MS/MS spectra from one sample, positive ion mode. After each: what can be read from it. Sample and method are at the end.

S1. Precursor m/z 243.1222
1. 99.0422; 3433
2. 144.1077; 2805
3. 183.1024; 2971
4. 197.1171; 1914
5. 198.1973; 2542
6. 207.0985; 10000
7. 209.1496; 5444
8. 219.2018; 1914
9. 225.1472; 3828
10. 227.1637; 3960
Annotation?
Neutral losses: CH2O2 to 197.1171, C2H4O2 to 183.1024. No confident formula. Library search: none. RT 167 s.

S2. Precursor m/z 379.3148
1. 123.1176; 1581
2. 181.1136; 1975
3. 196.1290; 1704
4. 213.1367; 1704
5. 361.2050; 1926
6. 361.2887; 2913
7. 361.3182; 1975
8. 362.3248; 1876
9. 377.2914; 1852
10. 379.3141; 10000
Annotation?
Best ion formula, uncertain: C22H44NaO3+. This ion alone may not settle the call. Some main peaks are unassigned, so the spectrum may be mixed. RT 457 s.

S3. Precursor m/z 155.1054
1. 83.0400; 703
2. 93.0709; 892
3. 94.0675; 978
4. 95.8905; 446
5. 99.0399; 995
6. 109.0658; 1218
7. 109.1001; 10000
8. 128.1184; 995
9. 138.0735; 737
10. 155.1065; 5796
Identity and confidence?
Neutral losses: CH2O2 to 109.1001. Likely formula C9H14O2 ([M+H]+, ion C9H15O2+). Estimated probability 0.74. RT 258 s.

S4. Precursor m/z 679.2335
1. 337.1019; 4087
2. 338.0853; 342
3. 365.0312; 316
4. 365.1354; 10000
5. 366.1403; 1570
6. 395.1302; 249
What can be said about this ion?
Candidate ion formulas, none certain: C36H39O13+ 0.13. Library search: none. RT 61 s.

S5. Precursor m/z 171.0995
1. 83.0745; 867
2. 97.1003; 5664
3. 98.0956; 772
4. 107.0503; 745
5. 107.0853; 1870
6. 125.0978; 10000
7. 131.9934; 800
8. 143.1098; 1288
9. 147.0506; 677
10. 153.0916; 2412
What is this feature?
Neutral losses: CH2O2 + H2O to 107.0853, C2H2O3 to 97.1003. Likely formula C9H14O3 ([M+H]+, ion C9H15O3+). A better scan would help confirm this. Estimated probability 0.91. RT 187 s.
Structure candidates, most likely first: 3,3,6,6-tetramethyloxane-2,5-dione, CC1(C)CC(=O)C(C)(C)OC1=O as [M+H]+, p=0.04; 2,2-dimethyl-4-oxocyclohexane-1-carboxylic acid, CC1(C)CC(=O)CCC1C(=O)O as [M+H]+, p=0.04; Azelaic acid, O=C(O)CCCCCCCC(=O)O as [M+H-H2O]+, p=0.03; 1,2,2-trimethyl-3-oxocyclopentane-1-carboxylic acid, CC1(C)C(=O)CCC1(C)C(=O)O as [M+H]+, p=0.03; other, p=0.86

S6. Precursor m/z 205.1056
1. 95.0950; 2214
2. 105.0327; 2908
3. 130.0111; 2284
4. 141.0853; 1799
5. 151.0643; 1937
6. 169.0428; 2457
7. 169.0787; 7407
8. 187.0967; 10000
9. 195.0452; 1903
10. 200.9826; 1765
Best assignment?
Neutral losses: H2O to 187.0967. Composition C9H17O5+; not identified further. A better scan would help confirm this. Some main peaks are unassigned, so the spectrum may be mixed. RT 133 s.

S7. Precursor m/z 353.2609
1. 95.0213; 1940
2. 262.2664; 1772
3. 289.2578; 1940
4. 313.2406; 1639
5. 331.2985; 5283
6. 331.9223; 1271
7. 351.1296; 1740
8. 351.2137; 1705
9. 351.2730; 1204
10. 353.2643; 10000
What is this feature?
Best ion formula, uncertain: C19H38NaO4+. This ion alone may not settle the call. RT 432 s.

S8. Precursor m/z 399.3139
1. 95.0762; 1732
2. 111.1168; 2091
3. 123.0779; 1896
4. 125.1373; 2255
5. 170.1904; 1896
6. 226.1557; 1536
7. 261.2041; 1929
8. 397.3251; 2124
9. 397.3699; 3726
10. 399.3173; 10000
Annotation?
Small ions: 170.1904 C11H24N+, 111.1168 C8H15+. No confident formula. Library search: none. RT 547 s.

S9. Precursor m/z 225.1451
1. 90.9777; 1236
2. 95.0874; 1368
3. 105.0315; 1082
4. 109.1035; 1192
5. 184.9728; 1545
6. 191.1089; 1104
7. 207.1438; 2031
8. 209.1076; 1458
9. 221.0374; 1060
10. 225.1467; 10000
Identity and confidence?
Best ion formula, uncertain: C13H21O3+. A better scan would help confirm this. Some main peaks are unassigned, so the spectrum may be mixed. RT 191 s.

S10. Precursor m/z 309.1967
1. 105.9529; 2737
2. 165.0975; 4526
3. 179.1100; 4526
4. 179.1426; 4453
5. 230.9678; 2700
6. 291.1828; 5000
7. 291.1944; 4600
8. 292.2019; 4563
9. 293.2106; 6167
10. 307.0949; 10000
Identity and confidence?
No confident formula. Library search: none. RT 348 s.

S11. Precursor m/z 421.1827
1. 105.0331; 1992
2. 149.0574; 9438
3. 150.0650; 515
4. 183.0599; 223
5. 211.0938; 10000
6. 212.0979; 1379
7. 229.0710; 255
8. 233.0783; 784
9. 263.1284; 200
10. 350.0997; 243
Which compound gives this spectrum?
Composition C22H29O8+; not identified further. This ion alone may not settle the call. Some main peaks are unassigned, so the spectrum may be mixed. RT 196 s.

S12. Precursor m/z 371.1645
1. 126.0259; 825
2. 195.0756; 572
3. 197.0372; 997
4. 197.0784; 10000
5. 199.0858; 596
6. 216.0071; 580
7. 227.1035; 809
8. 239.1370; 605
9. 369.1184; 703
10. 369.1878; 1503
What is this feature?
Best ion formula, uncertain: C16H28NaO8+. This ion alone may not settle the call. Estimated probability 0.77. RT 158 s.

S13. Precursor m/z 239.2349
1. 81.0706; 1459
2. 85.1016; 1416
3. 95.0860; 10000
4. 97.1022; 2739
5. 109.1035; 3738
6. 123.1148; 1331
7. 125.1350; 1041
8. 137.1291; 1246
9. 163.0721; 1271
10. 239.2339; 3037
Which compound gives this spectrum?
Composition C16H31O+; not identified further. A better scan would help confirm this. Estimated probability 0.98. RT 456 s.

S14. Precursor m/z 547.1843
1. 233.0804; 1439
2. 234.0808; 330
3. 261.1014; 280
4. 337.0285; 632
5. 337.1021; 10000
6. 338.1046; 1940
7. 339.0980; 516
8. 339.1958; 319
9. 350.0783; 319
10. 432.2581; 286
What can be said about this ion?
Candidate ion formulas, none certain: C25H31N4O8S+ 0.11. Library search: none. RT 92 s.

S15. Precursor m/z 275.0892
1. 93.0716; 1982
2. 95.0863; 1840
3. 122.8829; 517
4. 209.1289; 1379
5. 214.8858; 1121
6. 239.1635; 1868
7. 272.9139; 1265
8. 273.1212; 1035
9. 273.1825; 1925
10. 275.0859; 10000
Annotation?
Small ions: 95.0863 C7H11+, 93.0716 C7H9+. No confident formula. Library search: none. RT 253 s.

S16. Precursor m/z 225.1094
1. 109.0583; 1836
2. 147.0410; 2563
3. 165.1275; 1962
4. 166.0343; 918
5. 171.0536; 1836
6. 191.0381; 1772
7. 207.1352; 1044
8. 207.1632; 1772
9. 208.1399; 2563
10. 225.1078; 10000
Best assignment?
Composition C10H18NaO4+; not identified further. This ion alone may not settle the call. RT 232 s.

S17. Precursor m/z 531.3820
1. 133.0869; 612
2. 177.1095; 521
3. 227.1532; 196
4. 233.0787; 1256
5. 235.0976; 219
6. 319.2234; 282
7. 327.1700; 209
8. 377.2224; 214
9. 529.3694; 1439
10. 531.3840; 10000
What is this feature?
Best ion formula, uncertain: C27H56NaO8+. This ion alone may not settle the call. RT 386 s.

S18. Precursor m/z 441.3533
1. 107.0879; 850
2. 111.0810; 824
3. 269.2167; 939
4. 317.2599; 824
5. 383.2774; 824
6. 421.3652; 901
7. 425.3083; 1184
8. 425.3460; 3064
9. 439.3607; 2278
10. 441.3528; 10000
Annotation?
No confident formula. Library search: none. RT 479 s.

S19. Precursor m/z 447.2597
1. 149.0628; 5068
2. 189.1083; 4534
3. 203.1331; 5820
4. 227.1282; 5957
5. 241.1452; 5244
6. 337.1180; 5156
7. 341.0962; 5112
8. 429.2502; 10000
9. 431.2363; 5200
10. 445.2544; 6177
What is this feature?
Neutral losses: H2O to 429.2502. No confident formula. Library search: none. RT 275 s.

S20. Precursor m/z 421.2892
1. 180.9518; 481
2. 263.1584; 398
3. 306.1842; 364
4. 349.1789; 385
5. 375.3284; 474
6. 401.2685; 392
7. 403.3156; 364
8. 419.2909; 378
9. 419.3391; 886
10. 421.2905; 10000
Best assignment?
Composition C23H42NaO5+; not identified further. This ion alone may not settle the call. RT 461 s.

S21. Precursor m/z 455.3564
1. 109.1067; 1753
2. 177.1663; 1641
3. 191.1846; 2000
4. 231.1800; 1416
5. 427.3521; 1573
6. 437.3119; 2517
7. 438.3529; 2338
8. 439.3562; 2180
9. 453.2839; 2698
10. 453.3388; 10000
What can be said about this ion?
Best ion formula, uncertain: C30H47O3+. A better scan would help confirm this. RT 476 s.

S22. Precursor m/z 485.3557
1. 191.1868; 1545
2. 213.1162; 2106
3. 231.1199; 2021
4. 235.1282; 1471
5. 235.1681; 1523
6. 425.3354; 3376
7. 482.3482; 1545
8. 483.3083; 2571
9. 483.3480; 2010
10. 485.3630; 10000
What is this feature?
Neutral losses: C2H4O2 to 425.3354. No confident formula. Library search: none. RT 455 s.

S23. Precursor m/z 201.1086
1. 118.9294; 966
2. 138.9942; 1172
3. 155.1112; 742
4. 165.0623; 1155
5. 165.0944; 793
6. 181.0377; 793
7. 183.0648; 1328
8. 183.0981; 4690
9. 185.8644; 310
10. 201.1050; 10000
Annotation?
Neutral losses: H2O to 183.0981. Candidate ion formulas, none certain: C8H18NaO4+ 0.13. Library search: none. RT 119 s.

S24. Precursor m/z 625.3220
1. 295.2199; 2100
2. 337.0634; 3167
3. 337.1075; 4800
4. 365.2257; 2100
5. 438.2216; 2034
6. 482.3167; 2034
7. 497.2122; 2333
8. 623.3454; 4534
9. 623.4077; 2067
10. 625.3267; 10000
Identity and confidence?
Best ion formula, uncertain: C30H50NaO12+. RT 315 s.

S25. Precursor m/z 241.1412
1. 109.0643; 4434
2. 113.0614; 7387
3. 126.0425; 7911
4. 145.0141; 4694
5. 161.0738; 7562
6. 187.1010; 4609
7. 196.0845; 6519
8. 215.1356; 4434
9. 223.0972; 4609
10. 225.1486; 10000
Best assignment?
Neutral losses: C2H7N to 196.0845. No confident formula. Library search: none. RT 141 s.

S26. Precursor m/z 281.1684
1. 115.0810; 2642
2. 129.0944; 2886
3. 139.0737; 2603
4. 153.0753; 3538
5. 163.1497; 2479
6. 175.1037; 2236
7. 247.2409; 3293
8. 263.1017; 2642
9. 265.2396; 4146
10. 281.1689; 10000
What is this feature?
Small ions: 163.1497 C12H19+. No confident formula. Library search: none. RT 271 s.

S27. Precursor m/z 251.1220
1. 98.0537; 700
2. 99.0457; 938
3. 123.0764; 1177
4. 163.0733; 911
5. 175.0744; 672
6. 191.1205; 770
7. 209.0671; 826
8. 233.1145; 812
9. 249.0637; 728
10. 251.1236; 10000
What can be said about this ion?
No confident formula. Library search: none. RT 170 s.

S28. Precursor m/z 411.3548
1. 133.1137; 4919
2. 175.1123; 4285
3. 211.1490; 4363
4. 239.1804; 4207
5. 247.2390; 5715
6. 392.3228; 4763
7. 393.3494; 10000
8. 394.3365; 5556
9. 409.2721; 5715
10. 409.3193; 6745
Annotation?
No confident formula. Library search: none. RT 446 s.

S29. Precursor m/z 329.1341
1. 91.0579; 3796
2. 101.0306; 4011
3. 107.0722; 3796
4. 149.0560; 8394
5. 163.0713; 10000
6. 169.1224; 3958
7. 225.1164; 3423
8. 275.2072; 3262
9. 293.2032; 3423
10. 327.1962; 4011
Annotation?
Best ion formula, uncertain: C19H21O5+. A better scan would help confirm this. Some main peaks are unassigned, so the spectrum may be mixed. RT 345 s.

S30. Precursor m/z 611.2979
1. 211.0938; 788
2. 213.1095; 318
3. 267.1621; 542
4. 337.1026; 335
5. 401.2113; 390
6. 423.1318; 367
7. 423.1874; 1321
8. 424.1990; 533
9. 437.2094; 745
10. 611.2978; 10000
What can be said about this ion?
Best ion formula, uncertain: C29H48NaO12+. RT 301 s.

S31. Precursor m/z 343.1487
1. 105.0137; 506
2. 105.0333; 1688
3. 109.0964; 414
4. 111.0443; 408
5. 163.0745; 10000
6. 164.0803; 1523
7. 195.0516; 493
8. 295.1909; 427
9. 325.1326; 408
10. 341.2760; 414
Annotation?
Tentatively Di(propylene glycol) dibenzoate, CC(COCC(C)OC(=O)c1ccccc1)OC(=O)c1ccccc1 (C20H22O5, [M+H]+). A better scan would help confirm this. Estimated probability 0.56. RT 287 s.
Structure candidates for C20H22O5 [M+H]+, most likely first: Di(propylene glycol) dibenzoate, CC(COCC(C)OC(=O)c1ccccc1)OC(=O)c1ccccc1, p=0.56; 2-(2-benzoyloxypropoxy)propyl benzoate, CC(COC(=O)c1ccccc1)OCC(C)OC(=O)c1ccccc1, p=0.07; 3-(3-benzoyloxypropoxy)propyl benzoate, O=C(OCCCOCCCOC(=O)c1ccccc1)c1ccccc1, p=0.05; other, p=0.32

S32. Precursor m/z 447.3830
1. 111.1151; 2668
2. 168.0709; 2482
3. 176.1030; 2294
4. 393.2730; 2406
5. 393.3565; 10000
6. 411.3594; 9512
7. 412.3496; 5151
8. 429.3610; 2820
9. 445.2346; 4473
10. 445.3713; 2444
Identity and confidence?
Neutral losses: 2 H2O to 411.3594. Best ion formula, uncertain: C29H51O3+. A better scan would help confirm this. Some main peaks are unassigned, so the spectrum may be mixed. RT 520 s.

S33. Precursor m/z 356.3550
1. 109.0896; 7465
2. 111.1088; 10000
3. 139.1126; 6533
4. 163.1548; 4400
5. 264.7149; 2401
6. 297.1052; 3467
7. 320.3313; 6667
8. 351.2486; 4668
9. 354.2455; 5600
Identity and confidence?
Composition C22H46NO2+; not identified further. A better scan would help confirm this. RT 507 s.

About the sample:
Source given for the study: environmental samples
MS platform: maXis
Sample: setting: semi-arid steppe facility; treatment: cadaver decomposition; material: soil swab near human cadaver; method: reverse phase C18, positive ESI, maXis II
Title: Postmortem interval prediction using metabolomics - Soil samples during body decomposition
